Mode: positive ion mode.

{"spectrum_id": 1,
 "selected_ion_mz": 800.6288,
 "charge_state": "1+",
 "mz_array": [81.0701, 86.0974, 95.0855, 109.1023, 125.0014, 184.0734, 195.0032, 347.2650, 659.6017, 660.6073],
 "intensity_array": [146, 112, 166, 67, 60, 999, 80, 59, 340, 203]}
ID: Unknown. tR 5.6 min.

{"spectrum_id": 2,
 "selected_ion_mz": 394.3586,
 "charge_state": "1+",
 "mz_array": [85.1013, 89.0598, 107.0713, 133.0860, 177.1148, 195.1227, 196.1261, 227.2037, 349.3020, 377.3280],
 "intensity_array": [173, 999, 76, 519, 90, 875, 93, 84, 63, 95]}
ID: No confident match or formula. tR 5.6 min.

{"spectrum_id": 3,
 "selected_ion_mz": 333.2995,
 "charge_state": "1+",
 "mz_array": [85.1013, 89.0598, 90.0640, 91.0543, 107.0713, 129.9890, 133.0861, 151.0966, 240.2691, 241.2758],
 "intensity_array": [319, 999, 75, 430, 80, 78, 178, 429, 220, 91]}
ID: Peaks explained: 151.0966 C6H15O4+, 91.0543 C7H7+, 85.1013 C6H13+. Tentatively 2-[2-(2-tridecoxyethoxy)ethoxy]ethanol, CCCCCCCCCCCCCOCCOCCOCCO or a related isomer (C19H40O4, [M+H]+). Confidence 0.61. tR 5.6 min.
Chance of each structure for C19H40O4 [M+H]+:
  2-[2-(2-tridecoxyethoxy)ethoxy]ethanol, CCCCCCCCCCCCCOCCOCCOCCO (0.61)
  2-[2-[2-(11-methyldodecoxy)ethoxy]ethoxy]ethanol, CC(C)CCCCCCCCCCOCCOCCOCCO (0.04)
  other (0.35)

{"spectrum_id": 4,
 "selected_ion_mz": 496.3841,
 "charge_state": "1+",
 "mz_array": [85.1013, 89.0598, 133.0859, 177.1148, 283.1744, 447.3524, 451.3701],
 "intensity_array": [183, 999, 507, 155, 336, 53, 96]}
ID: Ion formula probably C25H54NO8+. A better scan would help confirm this. Confidence 0.73. tR 5.6 min.
Chance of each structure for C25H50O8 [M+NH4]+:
  CCCCCCCCCCCCOCCOCCOCCOCCOCCOCCOC=O (in silico) (0.10)
  other (0.90)

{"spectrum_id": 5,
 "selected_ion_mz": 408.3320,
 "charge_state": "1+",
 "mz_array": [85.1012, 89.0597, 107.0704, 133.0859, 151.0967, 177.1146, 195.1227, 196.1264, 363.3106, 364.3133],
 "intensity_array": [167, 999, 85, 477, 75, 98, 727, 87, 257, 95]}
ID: Fragments: 363.3106 C20H43O5+, 195.1227 C8H19O5+, 85.1012 C6H13+. Tentatively 2-[2-[2-(2-dodecoxyethoxy)ethoxy]ethoxy]ethyl formate, CCCCCCCCCCCCOCCOCCOCCOCCOC=O or a related isomer (C21H42O6, [M+NH4]+). Likely class: Carboxylic acids and derivatives. Confidence 0.66. tR 5.7 min.
Chance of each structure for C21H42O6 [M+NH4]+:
  2-[2-[2-(2-dodecoxyethoxy)ethoxy]ethoxy]ethyl formate, CCCCCCCCCCCCOCCOCCOCCOCCOC=O (0.66)
  other (0.34)

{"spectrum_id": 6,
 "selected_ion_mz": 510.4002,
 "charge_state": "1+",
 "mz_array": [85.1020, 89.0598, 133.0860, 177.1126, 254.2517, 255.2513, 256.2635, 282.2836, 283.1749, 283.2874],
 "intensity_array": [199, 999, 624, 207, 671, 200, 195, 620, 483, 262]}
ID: Ion formula probably C26H56NO8+. Confidence 0.51. tR 5.7 min.

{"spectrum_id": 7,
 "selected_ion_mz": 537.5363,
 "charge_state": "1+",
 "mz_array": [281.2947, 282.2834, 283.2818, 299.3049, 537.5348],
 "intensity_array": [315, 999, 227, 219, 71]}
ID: The ion is C34H69N2O2+. A better scan would help confirm this. Much of the strong signal is not assigned to this ion. tR 5.7 min.

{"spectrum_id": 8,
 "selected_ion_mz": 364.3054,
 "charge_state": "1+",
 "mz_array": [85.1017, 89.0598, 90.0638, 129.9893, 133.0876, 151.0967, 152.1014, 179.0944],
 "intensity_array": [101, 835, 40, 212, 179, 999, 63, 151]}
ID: Peaks explained: 151.0967 C6H15O4+, 85.1017 C6H13+. Tentatively 2-[2-(2-dodecoxyethoxy)ethoxy]ethyl formate, CCCCCCCCCCCCOCCOCCOCCOC=O or a related isomer (C19H38O5, [M+NH4]+). Confidence 0.59. tR 5.7 min.
Chance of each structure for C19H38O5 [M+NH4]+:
  2-[2-(2-dodecoxyethoxy)ethoxy]ethyl formate, CCCCCCCCCCCCOCCOCCOCCOC=O (0.59)
  other (0.41)

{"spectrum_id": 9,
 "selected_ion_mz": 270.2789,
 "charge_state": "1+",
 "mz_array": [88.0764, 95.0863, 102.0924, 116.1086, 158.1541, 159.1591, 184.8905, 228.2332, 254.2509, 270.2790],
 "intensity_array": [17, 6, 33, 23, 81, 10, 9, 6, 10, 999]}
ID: Likely formula C17H35NO ([M+H]+, ion C17H36NO+). A better scan would help confirm this. Confidence 0.93. tR 5.7 min.

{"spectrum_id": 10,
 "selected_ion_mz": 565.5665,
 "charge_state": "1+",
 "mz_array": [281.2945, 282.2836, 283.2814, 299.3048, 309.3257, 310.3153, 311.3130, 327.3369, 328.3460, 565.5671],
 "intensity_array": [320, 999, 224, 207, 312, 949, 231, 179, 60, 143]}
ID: The ion is C36H73N2O2+. A better scan would help confirm this. Much of the strong signal is not assigned to this ion. tR 5.7 min.

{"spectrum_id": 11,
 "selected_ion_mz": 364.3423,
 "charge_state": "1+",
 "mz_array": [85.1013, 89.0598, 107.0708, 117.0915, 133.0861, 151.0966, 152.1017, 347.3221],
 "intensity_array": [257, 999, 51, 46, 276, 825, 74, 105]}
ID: Fragment formulas: 151.0966 C6H15O4+, 117.0915 C6H13O2+, 107.0708 C4H11O3+, 85.1013 C6H13+. Tentatively 2-[2-(2-tetradecoxyethoxy)ethoxy]ethanol, CCCCCCCCCCCCCCOCCOCCOCCO or a related isomer (C20H42O4, [M+NH4]+). Likely class: Organooxygen compounds. Confidence 0.61. tR 5.7 min.
Chance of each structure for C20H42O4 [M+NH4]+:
  2-[2-(2-tetradecoxyethoxy)ethoxy]ethanol, CCCCCCCCCCCCCCOCCOCCOCCO (0.61)
  other (0.39)

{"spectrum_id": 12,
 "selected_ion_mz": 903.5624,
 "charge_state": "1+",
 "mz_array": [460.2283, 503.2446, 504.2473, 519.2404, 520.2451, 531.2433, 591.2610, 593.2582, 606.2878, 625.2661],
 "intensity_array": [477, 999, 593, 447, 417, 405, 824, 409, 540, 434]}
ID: Ion formula probably C55H75N4O7+. A better scan would help confirm this. Confidence 0.78. tR 5.8 min.
Chance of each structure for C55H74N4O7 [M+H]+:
  C=Cc1c(C)c2cc3nc(c4c5nc(cc6[nH]c(cc1[nH]2)c(C)c6CC)C(C)=C5C(=O)OC4(O)C(=O)OC)C(CCC(=O)OCC=C(C)CCCC(C)CCCC(C)CCCC(C)C)C3C (0.10)
  other (0.90)

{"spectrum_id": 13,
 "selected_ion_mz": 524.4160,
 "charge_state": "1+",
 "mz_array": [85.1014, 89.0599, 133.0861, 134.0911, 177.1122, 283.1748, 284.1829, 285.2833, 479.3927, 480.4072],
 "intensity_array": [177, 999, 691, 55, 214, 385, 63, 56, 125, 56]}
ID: Fragments: 283.1748 C12H27O7+, 85.1014 C6H13+. Likely formula C27H54O8 ([M+NH4]+, ion C27H58NO8+). Confidence 0.73. tR 5.8 min.

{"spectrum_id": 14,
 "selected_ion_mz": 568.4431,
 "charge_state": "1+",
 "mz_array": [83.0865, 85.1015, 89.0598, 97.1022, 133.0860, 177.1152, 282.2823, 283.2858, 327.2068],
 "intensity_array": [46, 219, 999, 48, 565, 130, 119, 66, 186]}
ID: Fragments: 133.0860 C6H13O3+, 89.0598 C4H9O2+, 85.1015 C6H13+. Ion formula probably C29H62NO9+. Confidence 0.68. tR 5.8 min.

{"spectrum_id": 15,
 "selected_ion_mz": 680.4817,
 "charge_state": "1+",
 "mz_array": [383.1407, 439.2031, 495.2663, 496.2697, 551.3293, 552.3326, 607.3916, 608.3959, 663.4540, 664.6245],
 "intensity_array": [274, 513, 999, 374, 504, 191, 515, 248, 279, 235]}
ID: Main product ions: 607.3916 C38H56O4P+, 551.3293 C34H48O4P+, 495.2663 C30H40O4P+, 439.2031 C26H32O4P+. Likely Tris(2,4-di-tert-butylphenyl)phosphate, CC(C)(C)c1ccc(OP(=O)(Oc2ccc(C(C)(C)C)cc2C(C)(C)C)Oc2ccc(C(C)(C)C)cc2C(C)(C)C)c(C(C)(C)C)c1 (C42H63O4P, [M+NH4]+). Confidence 0.83. tR 5.8 min.
Chance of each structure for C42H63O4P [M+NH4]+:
  Tris(2,4-di-tert-butylphenyl)phosphate, CC(C)(C)c1ccc(OP(=O)(Oc2ccc(C(C)(C)C)cc2C(C)(C)C)Oc2ccc(C(C)(C)C)cc2C(C)(C)C)c(C(C)(C)C)c1 (0.83)
  other (0.17)

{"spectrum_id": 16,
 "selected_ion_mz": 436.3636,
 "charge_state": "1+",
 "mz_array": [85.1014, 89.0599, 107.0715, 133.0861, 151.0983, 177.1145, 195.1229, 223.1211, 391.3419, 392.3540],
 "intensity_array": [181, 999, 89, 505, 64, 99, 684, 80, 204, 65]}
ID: Likely formula C23H46O6 ([M+NH4]+, ion C23H50NO6+). Confidence 0.81. tR 5.8 min.
Chance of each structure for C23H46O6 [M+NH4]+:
  CCCCCCCCCCCCCCOCCOCCOCCOCCOC=O (in silico) (0.14)
  other (0.86)

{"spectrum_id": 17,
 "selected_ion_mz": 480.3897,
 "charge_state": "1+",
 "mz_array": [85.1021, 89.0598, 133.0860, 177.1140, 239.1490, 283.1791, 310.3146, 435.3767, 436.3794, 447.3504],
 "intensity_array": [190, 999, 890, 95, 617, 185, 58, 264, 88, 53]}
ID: Ion formula probably C25H54NO7+. Confidence 0.66. tR 5.8 min.

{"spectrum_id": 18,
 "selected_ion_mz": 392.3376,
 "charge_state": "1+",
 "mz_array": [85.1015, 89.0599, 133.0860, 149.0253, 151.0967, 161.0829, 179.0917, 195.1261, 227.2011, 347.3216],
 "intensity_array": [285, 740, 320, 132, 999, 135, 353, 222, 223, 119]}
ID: Main product ions: 179.0917 C7H15O5+, 151.0967 C6H15O4+. Ion formula probably C21H46NO5+. Confidence 0.67. tR 5.8 min.
Chance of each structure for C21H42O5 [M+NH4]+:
  CCCCCCCCCCCCCCOCCOCCOCCOC=O (in silico) (0.16)
  other (0.84)

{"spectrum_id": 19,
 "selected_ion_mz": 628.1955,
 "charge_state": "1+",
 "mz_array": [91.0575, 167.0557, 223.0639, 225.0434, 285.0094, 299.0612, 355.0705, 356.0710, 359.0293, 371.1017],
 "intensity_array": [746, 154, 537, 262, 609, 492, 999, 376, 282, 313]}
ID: Likely siloxane background ion. Confidence 0.95. tR 5.9 min.

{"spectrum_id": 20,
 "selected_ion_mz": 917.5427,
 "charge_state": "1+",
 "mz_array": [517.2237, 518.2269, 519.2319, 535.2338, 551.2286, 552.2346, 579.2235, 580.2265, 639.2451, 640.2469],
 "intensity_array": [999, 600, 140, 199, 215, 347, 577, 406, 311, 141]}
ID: Peaks explained: 639.2451 C35H35N4O8+, 579.2235 C33H31N4O6+, 552.2346 C29H34N3O8+, 518.2269 C29H32N3O6+. Likely formula C55H72N4O8 ([M+H]+, ion C55H73N4O8+). Confidence 0.77. tR 5.9 min.
Chance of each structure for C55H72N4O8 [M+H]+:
  C=CC1=C(C)C2=NC1=CC1=NC(=C(CC)C1=CO)C=C1N=C3C(=C1C)C(=O)OC(O)(C(=O)OC)C3=C1NC(=C2)C(C)C1CCC(=O)OCC=C(C)CCCC(C)CCCC(C)CCCC(C)C (0.30)
  other (0.70)

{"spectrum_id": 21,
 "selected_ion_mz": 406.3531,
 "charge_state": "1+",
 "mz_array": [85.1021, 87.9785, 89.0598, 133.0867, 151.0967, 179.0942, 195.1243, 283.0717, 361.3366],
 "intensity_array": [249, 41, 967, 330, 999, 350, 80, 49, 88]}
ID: Peaks explained: 151.0967 C6H15O4+, 85.1021 C6H13+. Likely formula C22H44O5 ([M+NH4]+, ion C22H48NO5+). Confidence 0.77. tR 5.9 min.
Chance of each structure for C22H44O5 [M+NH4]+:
  CCCCCCCCCCCCCCCOCCOCCOCCOC=O (in silico) (0.14)
  other (0.86)

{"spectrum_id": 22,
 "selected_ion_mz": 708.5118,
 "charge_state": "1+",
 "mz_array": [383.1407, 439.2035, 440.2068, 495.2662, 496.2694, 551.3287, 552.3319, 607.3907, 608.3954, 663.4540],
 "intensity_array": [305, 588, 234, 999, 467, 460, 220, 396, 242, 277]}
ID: Tentative formulas, best first: C37H76NO7P2+ (score 0.11, explains 90%). Mass differences fit C2H7N to 663.4540. tR 5.9 min.

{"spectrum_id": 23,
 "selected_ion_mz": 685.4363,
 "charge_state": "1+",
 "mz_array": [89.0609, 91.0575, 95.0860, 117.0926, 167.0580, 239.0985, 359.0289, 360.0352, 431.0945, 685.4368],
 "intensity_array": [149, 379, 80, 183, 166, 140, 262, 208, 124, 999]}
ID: Ion formula probably C42H63NaO4P+. Another ion of the same compound would help confirm this. tR 6.0 min.

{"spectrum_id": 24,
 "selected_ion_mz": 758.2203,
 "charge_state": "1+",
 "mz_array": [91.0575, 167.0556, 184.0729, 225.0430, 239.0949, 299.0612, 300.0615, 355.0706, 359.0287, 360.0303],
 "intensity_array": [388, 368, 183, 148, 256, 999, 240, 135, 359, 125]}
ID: Likely siloxane background ion. Confidence 0.95. tR 6.0 min.

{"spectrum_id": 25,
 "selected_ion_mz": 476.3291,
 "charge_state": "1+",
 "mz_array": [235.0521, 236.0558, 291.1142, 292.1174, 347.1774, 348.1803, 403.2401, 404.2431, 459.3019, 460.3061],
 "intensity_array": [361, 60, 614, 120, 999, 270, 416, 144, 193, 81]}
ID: Peaks explained: 403.2401 C24H36O3P+, 347.1774 C20H28O3P+, 291.1142 C16H20O3P+, 235.0521 C12H12O3P+. Tentatively bis(2,4-ditert-butylphenyl) hydrogen phosphite, CC(C)(C)c1ccc(OP(O)Oc2ccc(C(C)(C)C)cc2C(C)(C)C)c(C(C)(C)C)c1 (C28H43O3P, [M+NH4]+). Confidence 0.59. tR 6.0 min.
Chance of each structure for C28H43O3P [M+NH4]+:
  bis(2,4-ditert-butylphenyl) hydrogen phosphite, CC(C)(C)c1ccc(OP(O)Oc2ccc(C(C)(C)C)cc2C(C)(C)C)c(C(C)(C)C)c1 (0.59)
  other (0.41)

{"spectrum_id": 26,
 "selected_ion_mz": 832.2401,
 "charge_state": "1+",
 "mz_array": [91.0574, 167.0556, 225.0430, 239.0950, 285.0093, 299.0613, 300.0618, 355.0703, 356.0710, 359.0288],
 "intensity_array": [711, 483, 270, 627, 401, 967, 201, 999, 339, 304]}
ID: Likely siloxane background ion. Confidence 0.95. tR 6.0 min.

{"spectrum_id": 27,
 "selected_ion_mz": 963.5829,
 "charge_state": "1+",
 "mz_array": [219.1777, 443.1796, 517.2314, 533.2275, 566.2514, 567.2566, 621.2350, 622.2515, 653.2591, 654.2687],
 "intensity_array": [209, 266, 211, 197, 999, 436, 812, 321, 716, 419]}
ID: No annotation. tR 6.0 min.

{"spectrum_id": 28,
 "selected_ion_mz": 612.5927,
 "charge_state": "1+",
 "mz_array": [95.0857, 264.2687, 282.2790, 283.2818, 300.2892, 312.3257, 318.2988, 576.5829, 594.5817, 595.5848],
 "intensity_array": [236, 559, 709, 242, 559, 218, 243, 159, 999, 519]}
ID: Fragment formulas: 594.5817 C38H76NO3+, 282.2790 C18H36NO+. Likely the lipid Cer 38:0;O3 (C38H77NO4, [M+H]+). Confidence 0.80. tR 6.1 min.

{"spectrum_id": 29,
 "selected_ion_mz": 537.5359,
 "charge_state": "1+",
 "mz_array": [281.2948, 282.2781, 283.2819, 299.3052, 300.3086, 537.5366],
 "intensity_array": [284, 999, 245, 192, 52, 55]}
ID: Main product ions: 299.3052 C18H39N2O+, 282.2781 C18H36NO+, 281.2948 C18H37N2+. Tentatively N-[2-(hexadecanoylamino)ethyl]hexadecanamide, CCCCCCCCCCCCCCCC(=O)NCCNC(=O)CCCCCCCCCCCCCCC or a related isomer (C34H68N2O2, [M+H]+). Likely class: Fatty Acyls. Confidence 0.68. tR 6.1 min.
Chance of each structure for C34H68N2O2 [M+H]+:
  N-[2-(hexadecanoylamino)ethyl]hexadecanamide, CCCCCCCCCCCCCCCC(=O)NCCNC(=O)CCCCCCCCCCCCCCC (0.68)
  other (0.32)

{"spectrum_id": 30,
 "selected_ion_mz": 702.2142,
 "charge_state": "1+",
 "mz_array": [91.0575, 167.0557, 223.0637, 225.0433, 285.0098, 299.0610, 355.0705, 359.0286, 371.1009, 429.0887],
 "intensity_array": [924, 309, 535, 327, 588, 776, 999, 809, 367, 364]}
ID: Likely siloxane background ion. Confidence 0.95. tR 6.1 min.

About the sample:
Organism: Zea mays with Bacillus subtilis
Instrument: Q-Exactive
Preparation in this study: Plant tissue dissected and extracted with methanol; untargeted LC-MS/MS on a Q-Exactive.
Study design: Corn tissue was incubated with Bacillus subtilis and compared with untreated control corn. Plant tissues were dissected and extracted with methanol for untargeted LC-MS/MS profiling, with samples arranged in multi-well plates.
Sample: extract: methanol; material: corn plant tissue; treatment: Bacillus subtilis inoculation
Project: Corn-Bacillus Interaction V
